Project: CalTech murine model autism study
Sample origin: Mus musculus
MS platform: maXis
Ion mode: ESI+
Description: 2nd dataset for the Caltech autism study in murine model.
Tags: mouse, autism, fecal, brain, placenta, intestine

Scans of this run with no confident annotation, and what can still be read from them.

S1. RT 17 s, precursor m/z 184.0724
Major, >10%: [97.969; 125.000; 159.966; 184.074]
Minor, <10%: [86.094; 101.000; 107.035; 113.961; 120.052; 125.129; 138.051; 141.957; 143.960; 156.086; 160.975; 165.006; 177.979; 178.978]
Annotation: The ion is C5H15NO4P+. A better scan would help confirm this.

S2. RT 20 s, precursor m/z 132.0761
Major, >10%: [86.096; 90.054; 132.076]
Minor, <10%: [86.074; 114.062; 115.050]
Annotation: The ion is C4H10N3O2+.

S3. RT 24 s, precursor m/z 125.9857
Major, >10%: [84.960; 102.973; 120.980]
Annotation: Probably not a sample metabolite as such: calcium adduct ion, CaC3H4NO2+.

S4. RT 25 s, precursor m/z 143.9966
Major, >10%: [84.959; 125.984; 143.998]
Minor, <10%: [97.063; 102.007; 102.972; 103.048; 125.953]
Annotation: Reads as inorganic or metal-containing ion.

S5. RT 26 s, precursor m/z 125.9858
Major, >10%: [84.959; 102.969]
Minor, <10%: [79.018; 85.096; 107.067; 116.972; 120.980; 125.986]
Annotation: Probably not a sample metabolite as such: calcium adduct ion, CaC3H4NO2+.

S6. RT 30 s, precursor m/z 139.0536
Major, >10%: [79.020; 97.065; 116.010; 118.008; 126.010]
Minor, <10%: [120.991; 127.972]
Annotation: Tentative composition C3H11N2O2S+. A better scan would help confirm this. Some main peaks are unassigned, so the spectrum may be mixed.

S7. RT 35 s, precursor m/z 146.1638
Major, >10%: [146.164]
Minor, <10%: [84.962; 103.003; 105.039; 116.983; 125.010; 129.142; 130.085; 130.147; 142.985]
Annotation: Tentative composition C7H20N3+. A better scan would help confirm this.

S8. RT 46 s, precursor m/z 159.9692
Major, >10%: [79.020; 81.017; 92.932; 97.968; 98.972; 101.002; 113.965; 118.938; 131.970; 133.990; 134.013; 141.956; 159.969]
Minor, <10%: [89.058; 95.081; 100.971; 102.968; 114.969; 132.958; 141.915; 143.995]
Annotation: Tentative composition C4H2NO4S+. A better scan would help confirm this.

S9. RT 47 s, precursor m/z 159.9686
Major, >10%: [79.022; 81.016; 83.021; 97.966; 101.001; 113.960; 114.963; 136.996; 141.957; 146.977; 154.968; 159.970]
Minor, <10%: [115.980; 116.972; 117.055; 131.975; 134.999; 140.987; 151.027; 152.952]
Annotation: Tentative composition C4H2NO4S+. A better scan would help confirm this.

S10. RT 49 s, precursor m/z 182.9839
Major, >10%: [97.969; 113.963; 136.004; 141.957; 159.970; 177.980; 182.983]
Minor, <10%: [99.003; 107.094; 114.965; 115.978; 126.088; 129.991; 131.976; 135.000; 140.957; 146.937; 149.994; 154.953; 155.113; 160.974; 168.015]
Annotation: Reads as inorganic or metal-containing ion.

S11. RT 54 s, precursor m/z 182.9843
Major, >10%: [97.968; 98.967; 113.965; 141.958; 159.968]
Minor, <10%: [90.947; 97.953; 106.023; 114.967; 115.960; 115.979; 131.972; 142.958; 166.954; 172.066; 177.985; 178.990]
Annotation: Reads as inorganic or metal-containing ion.

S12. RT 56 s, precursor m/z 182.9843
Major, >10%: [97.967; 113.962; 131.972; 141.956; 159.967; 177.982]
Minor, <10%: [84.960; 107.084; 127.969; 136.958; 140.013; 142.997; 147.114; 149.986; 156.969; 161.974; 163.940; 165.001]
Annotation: Reads as inorganic or metal-containing ion.

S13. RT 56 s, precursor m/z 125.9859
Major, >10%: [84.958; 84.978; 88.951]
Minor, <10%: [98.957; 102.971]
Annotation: Probably not a sample metabolite as such: calcium adduct ion, CaC3H4NO2+. A better scan would help confirm this.

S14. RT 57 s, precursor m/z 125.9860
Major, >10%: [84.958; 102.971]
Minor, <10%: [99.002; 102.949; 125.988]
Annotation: Probably not a sample metabolite as such: calcium adduct ion, CaC3H4NO2+. A better scan would help confirm this.

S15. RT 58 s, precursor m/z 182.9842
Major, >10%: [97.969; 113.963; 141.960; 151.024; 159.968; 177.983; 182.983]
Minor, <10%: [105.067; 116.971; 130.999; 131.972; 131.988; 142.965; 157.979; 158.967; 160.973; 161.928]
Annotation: Reads as inorganic or metal-containing ion.

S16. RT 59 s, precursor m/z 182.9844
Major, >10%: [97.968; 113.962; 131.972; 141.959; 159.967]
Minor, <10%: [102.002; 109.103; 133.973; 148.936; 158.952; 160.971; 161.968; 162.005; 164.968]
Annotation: Reads as inorganic or metal-containing ion.

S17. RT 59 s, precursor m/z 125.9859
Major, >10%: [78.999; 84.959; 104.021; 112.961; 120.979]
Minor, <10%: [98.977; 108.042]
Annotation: Probably not a sample metabolite as such: calcium adduct ion, CaC3H4NO2+. A better scan would help confirm this.

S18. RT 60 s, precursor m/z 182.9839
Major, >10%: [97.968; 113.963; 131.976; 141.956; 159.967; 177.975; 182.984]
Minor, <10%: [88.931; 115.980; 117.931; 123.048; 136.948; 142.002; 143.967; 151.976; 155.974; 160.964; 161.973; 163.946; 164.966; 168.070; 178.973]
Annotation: Reads as inorganic or metal-containing ion.

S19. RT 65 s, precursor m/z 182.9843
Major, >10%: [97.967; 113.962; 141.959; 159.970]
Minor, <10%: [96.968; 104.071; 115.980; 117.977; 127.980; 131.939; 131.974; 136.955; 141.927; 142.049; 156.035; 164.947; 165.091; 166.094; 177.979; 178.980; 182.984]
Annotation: Reads as inorganic or metal-containing ion.

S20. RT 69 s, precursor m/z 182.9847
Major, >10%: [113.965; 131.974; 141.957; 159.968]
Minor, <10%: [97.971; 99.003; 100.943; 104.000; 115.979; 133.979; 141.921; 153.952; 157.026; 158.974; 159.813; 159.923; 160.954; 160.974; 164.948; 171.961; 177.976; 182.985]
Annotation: Reads as inorganic or metal-containing ion.

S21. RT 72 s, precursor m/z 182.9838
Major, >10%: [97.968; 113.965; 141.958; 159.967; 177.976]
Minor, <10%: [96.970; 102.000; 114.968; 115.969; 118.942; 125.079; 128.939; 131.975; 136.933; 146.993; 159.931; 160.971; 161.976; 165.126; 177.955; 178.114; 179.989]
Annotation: Reads as inorganic or metal-containing ion.

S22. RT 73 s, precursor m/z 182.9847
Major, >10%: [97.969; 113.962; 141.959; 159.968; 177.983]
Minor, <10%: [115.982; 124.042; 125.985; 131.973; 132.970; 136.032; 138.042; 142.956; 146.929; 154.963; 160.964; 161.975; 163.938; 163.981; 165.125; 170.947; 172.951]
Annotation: Reads as inorganic or metal-containing ion.
